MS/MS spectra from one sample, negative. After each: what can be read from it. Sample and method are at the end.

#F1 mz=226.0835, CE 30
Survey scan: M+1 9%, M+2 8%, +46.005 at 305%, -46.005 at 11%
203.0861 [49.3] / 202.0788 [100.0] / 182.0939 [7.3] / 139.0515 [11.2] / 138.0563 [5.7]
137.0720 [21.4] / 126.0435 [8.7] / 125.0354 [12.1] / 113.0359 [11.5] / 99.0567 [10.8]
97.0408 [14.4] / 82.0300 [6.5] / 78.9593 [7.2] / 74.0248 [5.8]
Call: Best ion formula, uncertain: C9H12N3O4-. Much of the strong signal is not assigned to this ion. Retention 5.0 min.

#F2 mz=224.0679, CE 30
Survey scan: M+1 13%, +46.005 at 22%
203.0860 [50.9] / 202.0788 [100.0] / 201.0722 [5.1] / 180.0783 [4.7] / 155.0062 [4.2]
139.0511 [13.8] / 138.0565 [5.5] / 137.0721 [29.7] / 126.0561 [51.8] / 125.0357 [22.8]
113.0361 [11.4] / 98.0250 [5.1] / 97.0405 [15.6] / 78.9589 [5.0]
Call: Best ion formula, uncertain: C9H10N3O4-. Retention 5.0 min.

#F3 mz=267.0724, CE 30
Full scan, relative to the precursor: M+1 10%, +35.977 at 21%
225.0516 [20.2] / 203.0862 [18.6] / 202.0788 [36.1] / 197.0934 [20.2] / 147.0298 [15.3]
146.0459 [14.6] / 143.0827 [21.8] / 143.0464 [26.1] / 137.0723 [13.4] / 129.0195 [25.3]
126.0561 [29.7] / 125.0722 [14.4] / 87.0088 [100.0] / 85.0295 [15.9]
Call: The ion is C9H15O9-. A better scan would help confirm this. Much of the strong signal is not assigned to this ion. Retention 5.0 min.

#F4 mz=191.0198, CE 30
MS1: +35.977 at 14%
129.0186 [20.5] <C5H5O4- (loss of CH2O3)> / 111.0088 [73.9] <C5H3O3- (loss of CH4O4)> / 110.0362 [29.4] / 104.0174 [100.0] / 103.0037 [47.9] <C3H3O4- (loss of C3H4O3)>
87.0086 [47.8] <C3H3O3- (loss of C3H4O4)> / 85.0296 [41.8] <C4H5O2- (loss of C2H2O5)>
Call: The ion is C6H7O7-. Retention 5.0 min.

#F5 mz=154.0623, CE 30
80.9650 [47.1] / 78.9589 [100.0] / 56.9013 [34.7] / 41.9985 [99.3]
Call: The ion is C6H8N3O2-. Much of the strong signal is not assigned to this ion. The spectrum may be mixed. Retention 5.0 min.

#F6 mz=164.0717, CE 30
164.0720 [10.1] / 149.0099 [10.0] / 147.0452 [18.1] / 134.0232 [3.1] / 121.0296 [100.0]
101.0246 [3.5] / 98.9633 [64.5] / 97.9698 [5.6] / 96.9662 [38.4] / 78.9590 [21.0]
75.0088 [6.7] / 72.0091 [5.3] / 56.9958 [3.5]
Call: [M-H]- of C9H11NO2; a weak lead is Phenylalanine, NC(Cc1ccccc1)C(=O)O or something close to it. The spectrum may be mixed. Retention 5.0 min.

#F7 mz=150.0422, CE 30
150.0423 [100.0] <precursor> / 78.9590 [29.1] / 66.0099 [13.5] / 41.9984 [21.1] <CNO- (loss of C4H4N4)>
Call: C5H4N5O-; most likely C5H5N5O as [M-H]-. No structure assigned. The spectrum may be mixed. Retention 5.0 min.
Candidates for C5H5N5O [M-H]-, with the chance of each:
- 0.15 guanine, Nc1nc(O)c2[nH]cnc2n1
- 0.85 not listed

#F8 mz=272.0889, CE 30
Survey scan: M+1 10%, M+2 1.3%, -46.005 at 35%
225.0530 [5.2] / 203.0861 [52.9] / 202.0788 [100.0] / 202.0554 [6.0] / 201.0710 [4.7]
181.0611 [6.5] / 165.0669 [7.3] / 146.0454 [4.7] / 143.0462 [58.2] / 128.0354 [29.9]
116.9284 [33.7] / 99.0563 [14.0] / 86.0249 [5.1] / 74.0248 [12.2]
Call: The ion is C10H14N3O6-. Much of the strong signal is not assigned to this ion. Retention 5.0 min.

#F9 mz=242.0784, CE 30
225.0259 [22.5] / 223.1090 [23.1] / 203.0865 [31.9] / 202.0788 [65.2] / 198.1134 [98.1]
143.0462 [65.2] <C5H7N2O3- (loss of C4H5NO2)> / 141.0667 [29.3] <C6H9N2O2- (loss of C3H3NO3)> / 137.0972 [21.5] / 137.0718 [30.6] <C7H9N2O- (loss of C2H3NO4)> / 128.0352 [100.0] <C5H6NO3- (loss of C4H6N2O2)>
126.0560 [54.0] <C6H8NO2- (loss of C3H4N2O3)> / 113.0356 [41.1] <C4H5N2O2- (loss of C5H7NO3)> / 100.0039 [26.1] <C3H2NO3- (loss of C6H10N2O2)> / 93.0177 [22.7]
Call: Best ion formula, uncertain: C9H12N3O5-. The spectrum may be mixed. Retention 5.0 min.

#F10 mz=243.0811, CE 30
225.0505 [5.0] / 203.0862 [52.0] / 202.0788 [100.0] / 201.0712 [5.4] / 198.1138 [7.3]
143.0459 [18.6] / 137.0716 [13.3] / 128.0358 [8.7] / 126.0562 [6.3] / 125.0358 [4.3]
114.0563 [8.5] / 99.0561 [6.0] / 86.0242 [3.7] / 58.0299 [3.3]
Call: Best ion formula, uncertain: C9H12N3O5-. The selected precursor is its M+1 isotope peak. The spectrum may be mixed. Retention 5.0 min.

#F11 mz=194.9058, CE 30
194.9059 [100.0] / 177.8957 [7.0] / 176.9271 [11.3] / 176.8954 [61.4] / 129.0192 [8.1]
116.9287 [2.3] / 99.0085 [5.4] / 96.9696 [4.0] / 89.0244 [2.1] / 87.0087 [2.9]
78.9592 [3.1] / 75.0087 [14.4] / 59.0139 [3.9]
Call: Reads as inorganic or metal-containing ion. Retention 5.0 min.

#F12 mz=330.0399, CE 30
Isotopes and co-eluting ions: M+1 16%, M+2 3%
272.0897 [4.3] / 253.0459 [8.9] <C10H9N2O6- (loss of CH3NOS)> / 225.0517 [15.5] <C9H9N2O5- (loss of C2H3NO2S)> / 210.0881 [7.2] <C9H12N3O3- (loss of C2O4S)> / 209.0570 [4.5] <C9H9N2O4- (loss of C2H3NO3S)>
203.0860 [19.2] / 202.0788 [38.0] / 181.0613 [8.6] <C8H9N2O3- (loss of C3H3NO4S)> / 179.0460 [6.4] <C8H7N2O3- (loss of C3H5NO4S)> / 165.0667 [11.3] <C8H9N2O2- (loss of C3H3NO5S)>
143.0461 [34.6] <C5H7N2O3- (loss of C6H5NO4S)> / 128.0352 [18.7] <C5H6NO3-> / 74.0245 [5.4] <C2H4NO2-> / 57.9756 [100.0] <CNS->
Call: C11H12N3O7S-; most likely C11H13N3O7S as [M-H]-. No structure assigned. A better scan would help confirm this. Retention 5.0 min.

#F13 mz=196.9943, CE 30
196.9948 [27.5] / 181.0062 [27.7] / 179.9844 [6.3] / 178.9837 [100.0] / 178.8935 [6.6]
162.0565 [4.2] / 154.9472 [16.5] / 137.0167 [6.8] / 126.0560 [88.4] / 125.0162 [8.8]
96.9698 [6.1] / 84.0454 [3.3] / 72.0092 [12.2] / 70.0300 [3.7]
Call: Mass differences fit H2O to 178.9837. The spectrum may be mixed. Retention 5.0 min.

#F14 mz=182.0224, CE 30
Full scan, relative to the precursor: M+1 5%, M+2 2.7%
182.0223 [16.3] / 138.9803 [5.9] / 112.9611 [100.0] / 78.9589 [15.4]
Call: C4H9NO5P-; most likely C4H10NO5P as [M-H]-. No structure assigned. Much of the strong signal is not assigned to this ion. Retention 5.0 min.

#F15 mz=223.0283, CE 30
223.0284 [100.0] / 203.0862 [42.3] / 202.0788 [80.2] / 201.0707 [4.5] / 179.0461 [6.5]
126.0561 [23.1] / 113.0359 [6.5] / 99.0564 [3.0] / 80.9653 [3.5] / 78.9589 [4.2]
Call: Unknown. Retention 5.0 min.

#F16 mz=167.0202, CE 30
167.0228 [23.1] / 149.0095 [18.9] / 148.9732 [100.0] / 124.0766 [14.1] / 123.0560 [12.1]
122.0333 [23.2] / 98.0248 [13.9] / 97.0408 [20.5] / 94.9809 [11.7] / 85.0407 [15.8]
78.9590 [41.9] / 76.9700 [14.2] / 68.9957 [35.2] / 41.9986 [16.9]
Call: Reads as inorganic or metal-containing ion. A better scan would help confirm this. The spectrum may be mixed. Retention 5.0 min.

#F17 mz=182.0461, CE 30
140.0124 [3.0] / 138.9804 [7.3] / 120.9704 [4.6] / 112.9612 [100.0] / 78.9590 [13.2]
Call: Best ion formula, uncertain: C8H8NO4-. This ion alone may not settle the call. Much of the strong signal is not assigned to this ion. The spectrum may be mixed. Retention 5.0 min.

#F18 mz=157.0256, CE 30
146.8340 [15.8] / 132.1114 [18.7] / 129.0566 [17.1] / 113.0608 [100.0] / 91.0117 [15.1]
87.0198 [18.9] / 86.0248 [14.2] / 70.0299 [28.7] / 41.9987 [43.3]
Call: Fragments with one fitting formula: 86.0248 C3H4NO2-, 70.0299 C3H4NO-. The spectrum may be mixed. Retention 5.0 min.

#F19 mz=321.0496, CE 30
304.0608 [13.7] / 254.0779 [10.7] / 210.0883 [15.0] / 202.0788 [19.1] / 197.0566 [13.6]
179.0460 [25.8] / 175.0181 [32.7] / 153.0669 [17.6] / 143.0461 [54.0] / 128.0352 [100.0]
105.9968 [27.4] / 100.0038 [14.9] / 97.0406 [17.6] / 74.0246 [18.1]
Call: Fragments with one fitting formula: 153.0669 C7H9N2O2-, 143.0461 C5H7N2O3-, 128.0352 C5H6NO3-, 100.0038 C3H2NO3-, 97.0406 C4H5N2O-, 74.0246 C2H4NO2-. The spectrum may be mixed. Retention 5.0 min.

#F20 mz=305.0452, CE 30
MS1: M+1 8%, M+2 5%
253.0460 [49.4] <C10H9N2O6- (loss of H4OS)> / 225.0517 [75.4] <C9H9N2O5- (loss of CH4O2S)> / 203.0862 [39.1] / 202.0788 [79.5] / 182.0937 [33.2]
175.0181 [31.4] <C5H7N2O3S- (loss of C5H6O4)> / 165.0671 [40.6] <C8H9N2O2- (loss of C2H4O5S)> / 160.0073 [70.6] <C5H6NO3S- (loss of C5H7NO4)> / 153.0670 [26.9] <C7H9N2O2- (loss of C3H4O5S)> / 143.0461 [42.0] <C5H7N2O3- (loss of C5H6O4S)>
128.0353 [100.0] <C5H6NO3- (loss of C5H7NO4S)> / 113.0357 [29.5] <C4H5N2O2- (loss of C6H8O5S)> / 105.9967 [26.8] <C2H4NO2S- (loss of C8H9NO5)> / 74.0248 [68.5] <C2H4NO2->
Call: Best ion formula, uncertain: C10H13N2O7S-. Retention 5.0 min.

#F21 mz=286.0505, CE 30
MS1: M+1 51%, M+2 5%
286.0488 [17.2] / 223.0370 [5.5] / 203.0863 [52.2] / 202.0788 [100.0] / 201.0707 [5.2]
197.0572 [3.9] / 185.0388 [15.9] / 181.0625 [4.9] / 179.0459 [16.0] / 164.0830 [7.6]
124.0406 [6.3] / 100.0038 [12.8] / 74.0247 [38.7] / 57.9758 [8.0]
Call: Fragments with one fitting formula: 124.0406 C6H6NO2-, 100.0038 C3H2NO3-, 74.0247 C2H4NO2-. Retention 5.0 min.

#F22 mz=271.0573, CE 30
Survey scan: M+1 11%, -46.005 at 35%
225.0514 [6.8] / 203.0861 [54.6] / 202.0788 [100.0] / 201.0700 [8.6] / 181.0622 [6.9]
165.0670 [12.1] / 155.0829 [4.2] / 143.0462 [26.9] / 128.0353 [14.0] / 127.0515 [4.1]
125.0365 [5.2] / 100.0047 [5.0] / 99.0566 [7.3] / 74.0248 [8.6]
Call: Best ion formula, uncertain: C10H11N2O7-. A better scan would help confirm this. Much of the strong signal is not assigned to this ion. Retention 5.0 min.

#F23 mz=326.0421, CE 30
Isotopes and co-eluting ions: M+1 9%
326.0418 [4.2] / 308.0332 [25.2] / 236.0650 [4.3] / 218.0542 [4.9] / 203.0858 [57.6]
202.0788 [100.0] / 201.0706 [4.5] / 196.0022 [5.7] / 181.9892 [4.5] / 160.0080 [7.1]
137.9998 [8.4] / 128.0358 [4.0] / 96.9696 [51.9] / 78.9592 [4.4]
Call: Best ion formula, uncertain: C10H13N3NaO6S-. This ion alone may not settle the call. Much of the strong signal is not assigned to this ion. Retention 5.0 min.

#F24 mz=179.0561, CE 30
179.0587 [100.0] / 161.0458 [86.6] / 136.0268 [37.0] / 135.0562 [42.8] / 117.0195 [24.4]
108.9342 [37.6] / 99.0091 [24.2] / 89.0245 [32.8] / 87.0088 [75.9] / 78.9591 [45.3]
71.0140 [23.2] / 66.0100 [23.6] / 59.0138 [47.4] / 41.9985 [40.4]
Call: Mass differences fit H2O to 161.0458. Fragments with one fitting formula: 161.0458 C6H9O5-, 117.0195 C4H5O4-, 89.0245 C3H5O3-, 87.0088 C3H3O3-, 71.0140 C3H3O2-, 59.0138 C2H3O2-. The spectrum may be mixed. Retention 5.0 min.

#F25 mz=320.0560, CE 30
254.0787 [8.8] <C10H12N3O5- (loss of H2O2S)> / 225.0517 [17.6] <C9H9N2O5- (loss of CH5NO2S)> / 203.0864 [48.9] / 202.0788 [100.0] / 197.0578 [8.1]
179.0463 [11.5] <C8H7N2O3- (loss of C2H7NO4S)> / 175.0177 [19.1] <C5H7N2O3S- (loss of C5H7NO4)> / 153.0674 [9.7] <C7H9N2O2- (loss of C3H5NO5S)> / 143.0464 [35.0] <C5H7N2O3- (loss of C5H7NO4S)> / 128.0352 [55.6] <C5H6NO3- (loss of C5H8N2O4S)>
105.9969 [18.7] <C2H4NO2S-> / 100.0041 [14.5] <C3H2NO3-> / 97.0410 [11.6] <C4H5N2O-> / 74.0248 [21.1] <C2H4NO2->
Call: Best ion formula, uncertain: C10H14N3O7S-. This spectrum alone may not be enough to confirm it. Retention 5.0 min.

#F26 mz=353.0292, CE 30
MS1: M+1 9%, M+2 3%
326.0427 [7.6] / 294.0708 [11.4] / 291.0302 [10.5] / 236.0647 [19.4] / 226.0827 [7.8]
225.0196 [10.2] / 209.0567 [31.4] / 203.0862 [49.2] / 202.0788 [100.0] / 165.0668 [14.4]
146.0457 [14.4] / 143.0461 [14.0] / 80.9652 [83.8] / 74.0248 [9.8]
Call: Fragments with one fitting formula: 146.0457 C5H8NO4-, 143.0461 C5H7N2O3-, 74.0248 C2H4NO2-. Retention 5.0 min.

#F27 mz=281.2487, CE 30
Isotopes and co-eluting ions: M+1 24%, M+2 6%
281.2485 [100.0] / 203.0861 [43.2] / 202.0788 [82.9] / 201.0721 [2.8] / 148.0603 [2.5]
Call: The ion is C18H33O2-. Much of the strong signal is not assigned to this ion. Retention 5.0 min.

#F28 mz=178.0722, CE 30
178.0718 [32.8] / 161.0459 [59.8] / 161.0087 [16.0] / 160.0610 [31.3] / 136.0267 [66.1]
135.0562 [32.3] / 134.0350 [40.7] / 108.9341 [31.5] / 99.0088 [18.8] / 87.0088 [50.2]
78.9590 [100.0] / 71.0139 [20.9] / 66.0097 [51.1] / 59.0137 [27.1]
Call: Best ion formula, uncertain: C6H12NO5-. The spectrum may be mixed. Retention 5.0 min.

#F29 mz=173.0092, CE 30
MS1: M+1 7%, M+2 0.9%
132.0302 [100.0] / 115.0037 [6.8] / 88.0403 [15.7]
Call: C6H5O6-; most likely C6H6O6 as [M-H]-. No structure assigned. Much of the strong signal is not assigned to this ion. Retention 5.0 min.

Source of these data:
Acquired on: Thermo Orbitrap Exploris 120
Sample metadata: run type: pooled QC; material: Tumor cells; chromatography: HILIC; ACQUITY UPLC BEH Amide (150 x 2.1 mm, 1.7 μm)
Project: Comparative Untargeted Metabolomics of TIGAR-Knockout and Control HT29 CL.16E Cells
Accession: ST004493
